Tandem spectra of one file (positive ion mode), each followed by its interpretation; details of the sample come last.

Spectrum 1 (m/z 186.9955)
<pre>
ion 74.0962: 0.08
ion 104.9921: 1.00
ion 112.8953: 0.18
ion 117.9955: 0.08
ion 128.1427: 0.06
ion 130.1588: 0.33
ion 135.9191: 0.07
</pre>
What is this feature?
Formula: undetermined. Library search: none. Retention 1.0 min.

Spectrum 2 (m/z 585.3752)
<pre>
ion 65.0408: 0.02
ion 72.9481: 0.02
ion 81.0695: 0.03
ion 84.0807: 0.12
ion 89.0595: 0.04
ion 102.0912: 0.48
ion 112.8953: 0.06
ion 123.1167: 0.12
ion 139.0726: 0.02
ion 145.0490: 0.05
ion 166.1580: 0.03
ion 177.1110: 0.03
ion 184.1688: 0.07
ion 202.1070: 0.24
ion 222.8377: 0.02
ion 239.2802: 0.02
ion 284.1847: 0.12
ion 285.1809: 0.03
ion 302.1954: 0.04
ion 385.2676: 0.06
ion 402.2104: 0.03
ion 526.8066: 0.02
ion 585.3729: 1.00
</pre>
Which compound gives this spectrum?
Best ion formula, uncertain: C30H53N2O9+. Estimated probability 0.69. Retention 0.6 min.
Peaks:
  585.3729 = precursor
  302.1954 = C15H28NO5+
  285.1809 = C14H25N2O4+
  202.1070 = C9H16NO4+
  184.1688 = C11H22NO+
  145.0490 = C6H9O4+
  123.1167 = C9H15+
  102.0912 = C5H12NO+
  89.0595 = C4H9O2+
  84.0807 = C5H10N+
  81.0695 = C6H9+
Ranked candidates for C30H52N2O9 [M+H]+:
  CC1(C)CC(OC(=O)CCC(=O)OC2CC(C)(C)N(CCOC(=O)CCC(=O)O)C(C)(C)C2)CC(C)(C)N1CCO (in silico), p=0.10
  none of these, p=0.90

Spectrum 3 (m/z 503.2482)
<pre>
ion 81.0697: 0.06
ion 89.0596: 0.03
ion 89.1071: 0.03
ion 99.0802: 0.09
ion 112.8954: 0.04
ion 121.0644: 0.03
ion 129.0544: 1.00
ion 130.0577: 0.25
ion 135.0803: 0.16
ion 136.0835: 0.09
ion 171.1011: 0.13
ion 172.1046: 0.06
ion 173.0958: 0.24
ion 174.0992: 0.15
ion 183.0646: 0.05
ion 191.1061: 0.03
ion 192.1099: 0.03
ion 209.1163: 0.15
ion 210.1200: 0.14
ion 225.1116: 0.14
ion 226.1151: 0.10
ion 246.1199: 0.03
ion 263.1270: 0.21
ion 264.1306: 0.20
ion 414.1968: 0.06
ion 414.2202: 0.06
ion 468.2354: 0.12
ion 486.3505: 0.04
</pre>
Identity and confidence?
C27H36NO8+; most likely C27H32O8 as [M+NH4]+. No structure assigned. The selected precursor is its M+1 isotope peak. Estimated probability 0.75. Retention 0.5 min.

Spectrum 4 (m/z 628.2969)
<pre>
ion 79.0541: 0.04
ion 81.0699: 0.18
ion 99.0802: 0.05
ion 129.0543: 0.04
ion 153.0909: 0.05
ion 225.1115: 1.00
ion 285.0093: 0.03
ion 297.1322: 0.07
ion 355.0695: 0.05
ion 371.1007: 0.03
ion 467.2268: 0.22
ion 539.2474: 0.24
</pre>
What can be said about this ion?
Small ions: 99.0802 C6H11O+, 81.0699 C6H9+. Formula: undetermined. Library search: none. Retention 0.5 min.

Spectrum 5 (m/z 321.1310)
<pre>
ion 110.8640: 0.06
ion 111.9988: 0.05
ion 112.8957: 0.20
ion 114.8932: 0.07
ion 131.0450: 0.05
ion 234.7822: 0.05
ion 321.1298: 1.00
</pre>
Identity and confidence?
The ion is C12H26KO7+. This ion alone may not settle the call. Retention 0.7 min.

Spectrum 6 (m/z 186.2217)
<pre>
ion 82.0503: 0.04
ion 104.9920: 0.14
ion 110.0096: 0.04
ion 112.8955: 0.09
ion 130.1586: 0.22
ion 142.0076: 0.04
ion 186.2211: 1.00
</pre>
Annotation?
The ion is C12H28N+. Retention 1.0 min.

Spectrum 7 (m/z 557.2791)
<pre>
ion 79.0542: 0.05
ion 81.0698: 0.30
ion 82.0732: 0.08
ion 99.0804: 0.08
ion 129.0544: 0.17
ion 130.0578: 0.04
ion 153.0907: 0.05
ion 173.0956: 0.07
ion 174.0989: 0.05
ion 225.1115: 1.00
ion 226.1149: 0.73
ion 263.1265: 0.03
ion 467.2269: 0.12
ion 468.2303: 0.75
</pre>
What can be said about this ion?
C27H42NO11+; most likely C27H38O11 as [M+NH4]+. No structure assigned. The selected precursor is its M+1 isotope peak. Estimated probability 0.78. Retention 0.5 min.

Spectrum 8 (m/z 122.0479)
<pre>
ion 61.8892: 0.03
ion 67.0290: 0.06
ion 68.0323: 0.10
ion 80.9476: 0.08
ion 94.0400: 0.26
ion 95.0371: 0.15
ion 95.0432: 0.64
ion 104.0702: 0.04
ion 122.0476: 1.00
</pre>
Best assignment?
Neutral losses: HCN to 95.0371. Small ions: 94.0400 C4H4N3+, 67.0290 C3H3N2+. Formula: undetermined. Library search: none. Retention 0.9 min.

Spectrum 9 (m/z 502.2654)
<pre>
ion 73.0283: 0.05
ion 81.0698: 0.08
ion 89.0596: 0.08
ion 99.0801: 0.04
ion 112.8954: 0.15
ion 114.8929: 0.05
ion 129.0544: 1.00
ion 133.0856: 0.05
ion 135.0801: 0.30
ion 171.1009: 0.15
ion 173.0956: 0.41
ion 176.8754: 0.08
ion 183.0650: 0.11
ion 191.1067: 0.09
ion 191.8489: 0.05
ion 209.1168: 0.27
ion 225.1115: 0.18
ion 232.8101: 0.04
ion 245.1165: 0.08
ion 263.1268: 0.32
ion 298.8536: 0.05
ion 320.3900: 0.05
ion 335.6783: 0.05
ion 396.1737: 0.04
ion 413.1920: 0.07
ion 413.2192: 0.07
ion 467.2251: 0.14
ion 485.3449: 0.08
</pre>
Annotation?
C24H40NO10+; most likely C24H36O10 as [M+NH4]+. No structure assigned. A better scan would help confirm this. Estimated probability 0.86. Retention 0.6 min.
Peaks:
  245.1165 = C15H17O3+
  225.1115 = C12H17O4+
  209.1168 = C12H17O3+
  191.1067 = C12H15O2+
  183.0650 = C9H11O4+
  173.0956 = C12H13O+
  171.1009 = C9H15O3+
  135.0801 = C9H11O+
  133.0856 = C6H13O3+
  129.0544 = C6H9O3+
  99.0801 = C6H11O+
  89.0596 = C4H9O2+
  81.0698 = C6H9+
  73.0283 = C3H5O2+

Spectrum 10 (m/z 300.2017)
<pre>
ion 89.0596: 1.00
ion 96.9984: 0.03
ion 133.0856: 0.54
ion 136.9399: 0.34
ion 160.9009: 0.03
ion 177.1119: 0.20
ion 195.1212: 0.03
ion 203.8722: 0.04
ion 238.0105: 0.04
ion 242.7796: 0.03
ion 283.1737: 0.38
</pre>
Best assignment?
[M+NH4]+ of C12H26O7; best candidate, uncertain: Hexaethylene glycol, OCCOCCOCCOCCOCCOCCO. This spectrum alone may not be enough to confirm it. Estimated probability 0.59. Retention 0.7 min.
Peaks:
  133.0856 = C6H13O3+
  89.0596 = C4H9O2+
Ranked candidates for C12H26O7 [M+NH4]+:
  Hexaethylene glycol, OCCOCCOCCOCCOCCOCCO, p=0.59
  none of these, p=0.41

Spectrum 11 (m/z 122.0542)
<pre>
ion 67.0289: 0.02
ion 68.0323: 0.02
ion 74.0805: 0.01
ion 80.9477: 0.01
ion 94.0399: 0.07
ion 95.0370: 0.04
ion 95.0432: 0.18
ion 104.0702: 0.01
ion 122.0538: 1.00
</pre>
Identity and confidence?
Neutral losses: HCN to 95.0432. Formula: undetermined. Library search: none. Retention 0.9 min.

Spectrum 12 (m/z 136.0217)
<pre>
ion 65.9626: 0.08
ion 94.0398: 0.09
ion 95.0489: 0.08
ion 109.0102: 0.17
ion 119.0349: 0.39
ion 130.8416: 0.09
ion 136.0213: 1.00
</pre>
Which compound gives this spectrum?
Best ion formula, uncertain: C7H6NS+. Retention 0.6 min.

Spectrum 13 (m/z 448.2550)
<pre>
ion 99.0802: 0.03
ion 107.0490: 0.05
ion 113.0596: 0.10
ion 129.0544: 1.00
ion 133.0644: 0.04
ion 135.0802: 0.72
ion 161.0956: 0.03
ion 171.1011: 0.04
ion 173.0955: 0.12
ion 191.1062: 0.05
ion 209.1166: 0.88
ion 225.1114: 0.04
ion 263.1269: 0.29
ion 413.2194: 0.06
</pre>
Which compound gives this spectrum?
Small ions: 135.0802 C9H11O+, 129.0544 C6H9O3+, 113.0596 C6H9O2+. Formula: undetermined. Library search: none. Retention 0.6 min.

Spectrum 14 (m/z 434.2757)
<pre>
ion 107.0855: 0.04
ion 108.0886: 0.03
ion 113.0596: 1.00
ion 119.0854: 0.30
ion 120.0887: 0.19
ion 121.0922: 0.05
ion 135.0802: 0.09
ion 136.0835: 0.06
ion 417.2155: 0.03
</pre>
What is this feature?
Best ion formula, uncertain: C21H40NO8+. Estimated probability 0.51. Retention 0.5 min.
Peaks:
  135.0802 = C9H11O+
  119.0854 = C9H11+
  113.0596 = C6H9O2+
  107.0855 = C8H11+

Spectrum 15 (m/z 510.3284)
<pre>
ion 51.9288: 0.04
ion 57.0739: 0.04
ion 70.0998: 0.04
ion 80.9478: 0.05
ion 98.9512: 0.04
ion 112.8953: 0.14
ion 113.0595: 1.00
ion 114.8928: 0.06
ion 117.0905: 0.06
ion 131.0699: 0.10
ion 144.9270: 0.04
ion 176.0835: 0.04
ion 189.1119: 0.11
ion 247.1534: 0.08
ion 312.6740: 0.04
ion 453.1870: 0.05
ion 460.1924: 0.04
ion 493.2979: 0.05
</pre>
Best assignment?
Small ions: 131.0699 C6H11O3+, 113.0595 C6H9O2+. Formula: undetermined. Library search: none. Retention 0.6 min.

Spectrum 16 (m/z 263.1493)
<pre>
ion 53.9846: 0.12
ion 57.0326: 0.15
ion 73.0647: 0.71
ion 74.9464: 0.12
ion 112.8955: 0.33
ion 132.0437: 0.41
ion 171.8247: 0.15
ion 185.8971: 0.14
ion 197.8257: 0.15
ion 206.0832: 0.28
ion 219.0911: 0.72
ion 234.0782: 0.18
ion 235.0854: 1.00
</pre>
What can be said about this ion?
Best ion formula, uncertain: C12H23O6+. Retention 0.6 min.

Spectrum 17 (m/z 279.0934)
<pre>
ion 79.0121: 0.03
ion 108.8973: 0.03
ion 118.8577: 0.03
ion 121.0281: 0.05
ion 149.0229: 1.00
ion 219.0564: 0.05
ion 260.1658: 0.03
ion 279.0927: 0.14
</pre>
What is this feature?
Small ions: 121.0281 C7H5O2+. Formula: undetermined. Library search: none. Retention 0.6 min.

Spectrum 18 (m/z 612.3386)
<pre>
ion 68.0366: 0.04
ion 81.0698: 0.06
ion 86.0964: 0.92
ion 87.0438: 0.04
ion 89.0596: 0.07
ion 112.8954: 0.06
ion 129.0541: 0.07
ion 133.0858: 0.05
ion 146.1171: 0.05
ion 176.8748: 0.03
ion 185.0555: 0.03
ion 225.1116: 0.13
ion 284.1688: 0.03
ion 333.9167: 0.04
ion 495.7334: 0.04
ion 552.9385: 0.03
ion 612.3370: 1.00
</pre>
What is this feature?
Small ions: 89.0596 C4H9O2+, 86.0964 C5H12N+, 81.0698 C6H9+. Commonly read as 86.0964 (leucine or isoleucine immonium), though other structures fit. Formula: undetermined. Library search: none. Retention 0.6 min.

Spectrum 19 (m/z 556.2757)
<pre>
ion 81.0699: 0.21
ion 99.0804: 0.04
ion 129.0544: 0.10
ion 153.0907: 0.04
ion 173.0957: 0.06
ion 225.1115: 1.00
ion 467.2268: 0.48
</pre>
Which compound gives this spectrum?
C27H42NO11+; most likely C27H38O11 as [M+NH4]+. No structure assigned. Likely class: Carboxylic acids and derivatives. Estimated probability 0.83. Retention 0.5 min.
Peaks:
  467.2268 = C24H35O9+ (loss of C3H7NO2)
  225.1115 = C12H17O4+
  173.0957 = C12H13O+
  153.0907 = C9H13O2+
  129.0544 = C6H9O3+
  99.0804 = C6H11O+
  81.0699 = C6H9+
Ranked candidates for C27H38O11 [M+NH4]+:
  C=CC(=O)OCC(CC)(COCCC(=O)OCC(CC)(COC(=O)C=C)COC(=O)C=C)COC(=O)C=C, p=0.46
  C=CC(=O)OCCC(=O)OCC(CC)(COCC(CC)(COC(=O)C=C)COC(=O)C=C)COC(=O)C=C (in silico), p=0.04
  none of these, p=0.50

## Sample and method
Acquired on: Thermo Fusion
Run details: material: metabolite standards; run type: standard; method: positive ion mode
Data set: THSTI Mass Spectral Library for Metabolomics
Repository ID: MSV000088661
